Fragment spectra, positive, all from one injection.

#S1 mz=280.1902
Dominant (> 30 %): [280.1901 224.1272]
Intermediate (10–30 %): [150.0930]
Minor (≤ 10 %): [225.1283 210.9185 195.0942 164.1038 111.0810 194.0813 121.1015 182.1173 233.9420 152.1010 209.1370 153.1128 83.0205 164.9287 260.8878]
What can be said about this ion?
C16H26NO3+; most likely C16H25NO3 as [M+H]+. No structure assigned. (p = 0.87). tR 4.3 min.
Annotated peaks: 111.0810 = C7H11O+; 121.1015 = C9H13+; 182.1173 = C10H16NO2+; 194.0813 = C10H12NO3+; 224.1272 = C12H18NO3+; 280.1901 = C16H26NO3+ precursor

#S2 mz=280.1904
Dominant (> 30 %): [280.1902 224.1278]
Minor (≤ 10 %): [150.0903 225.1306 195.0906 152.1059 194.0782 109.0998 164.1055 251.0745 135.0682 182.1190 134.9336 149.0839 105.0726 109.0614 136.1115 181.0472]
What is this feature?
C16H26NO3+; most likely C16H25NO3 as [M+H]+. No structure assigned. This scan alone may not settle the call. (p = 0.81). tR 4.3 min.
Annotated peaks: 150.0903 = C9H12NO+; 152.1059 = C9H14NO+; 224.1278 = C12H18NO3+; 280.1902 = C16H26NO3+ precursor

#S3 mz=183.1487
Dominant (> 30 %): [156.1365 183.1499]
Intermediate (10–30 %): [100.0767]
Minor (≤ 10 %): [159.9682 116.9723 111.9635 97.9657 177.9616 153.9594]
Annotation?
Composition C10H19N2O+; not identified further. This scan alone may not settle the call. Much of the strong signal is not assigned to this ion. tR 4.4 min.

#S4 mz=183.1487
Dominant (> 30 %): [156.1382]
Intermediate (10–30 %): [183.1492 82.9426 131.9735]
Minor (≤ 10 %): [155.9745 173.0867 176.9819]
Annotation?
C10H19N2O+; most likely C10H18N2O as [M+H]+. No structure assigned. This scan alone may not settle the call. (p = 0.92). tR 4.4 min.
Annotated peaks: 156.1382 = C9H18NO+; 183.1492 = C10H19N2O+ precursor

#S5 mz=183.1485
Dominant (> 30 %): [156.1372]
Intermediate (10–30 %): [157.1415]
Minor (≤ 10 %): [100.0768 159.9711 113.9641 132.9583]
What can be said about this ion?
C10H19N2O+; most likely C10H18N2O as [M+H]+. No structure assigned. This scan alone may not settle the call. (p = 0.85). tR 4.5 min.
Annotated peaks: 156.1372 = C9H18NO+

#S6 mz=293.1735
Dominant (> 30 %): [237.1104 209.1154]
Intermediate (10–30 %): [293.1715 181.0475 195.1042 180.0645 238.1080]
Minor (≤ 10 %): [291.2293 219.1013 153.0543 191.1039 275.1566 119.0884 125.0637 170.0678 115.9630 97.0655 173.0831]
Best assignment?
C17H25O4+; most likely C17H24O4 as [M+H]+. No structure assigned. This scan alone may not settle the call. (p = 0.75). tR 4.5 min.
Annotated peaks: 97.0655 = C6H9O+; 153.0543 = C8H9O3+; 219.1013 = C13H15O3+; 237.1104 = C13H17O4+; 293.1715 = C17H25O4+ precursor

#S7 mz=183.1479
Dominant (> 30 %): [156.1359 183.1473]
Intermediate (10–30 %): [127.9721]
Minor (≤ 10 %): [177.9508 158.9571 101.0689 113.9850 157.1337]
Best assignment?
Precursor loses HCN to 156.1359. tR 4.5 min.

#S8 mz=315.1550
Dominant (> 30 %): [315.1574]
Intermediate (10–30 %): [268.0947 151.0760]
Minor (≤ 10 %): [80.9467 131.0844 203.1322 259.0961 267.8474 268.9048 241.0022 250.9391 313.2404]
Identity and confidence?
Ion formula probably C17H24NaO4+. Another ion of the same compound would help confirm this. tR 4.5 min.

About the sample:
Acquired on: maXis
Run type: blank
Method: RP C18 LC-MS/MS positive, maXis qTOF
Study: AMG 500 antibiotics 09222016
